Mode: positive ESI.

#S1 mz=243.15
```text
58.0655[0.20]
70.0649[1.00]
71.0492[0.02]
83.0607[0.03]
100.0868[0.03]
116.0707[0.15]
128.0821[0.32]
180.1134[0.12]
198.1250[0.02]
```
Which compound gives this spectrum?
Small ions: 70.0649 C4H8N+, 58.0655 C3H8N+. Commonly read as 70.0649 (proline immonium), though other structures fit. Formula: undetermined. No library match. It comes off at 682 s.

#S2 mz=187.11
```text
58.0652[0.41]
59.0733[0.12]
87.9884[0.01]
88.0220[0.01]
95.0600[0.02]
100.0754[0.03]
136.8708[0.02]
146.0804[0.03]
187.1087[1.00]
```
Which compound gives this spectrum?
Formula: undetermined. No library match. It comes off at 675 s.

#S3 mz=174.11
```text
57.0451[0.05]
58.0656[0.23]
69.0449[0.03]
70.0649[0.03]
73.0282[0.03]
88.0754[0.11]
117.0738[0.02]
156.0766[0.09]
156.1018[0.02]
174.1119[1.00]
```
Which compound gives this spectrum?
Formula: undetermined. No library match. It comes off at 678 s.

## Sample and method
Organism or sample type: Homo sapiens
MS platform: Q Exactive
Extract: chloroform/methanol/water (1:3:1)
Material: urine
Smoking: NonSmoker
Method: pHILIC, Q Exactive, positive mode MS/MS
Clinical group: resistant hypertension patients
Project: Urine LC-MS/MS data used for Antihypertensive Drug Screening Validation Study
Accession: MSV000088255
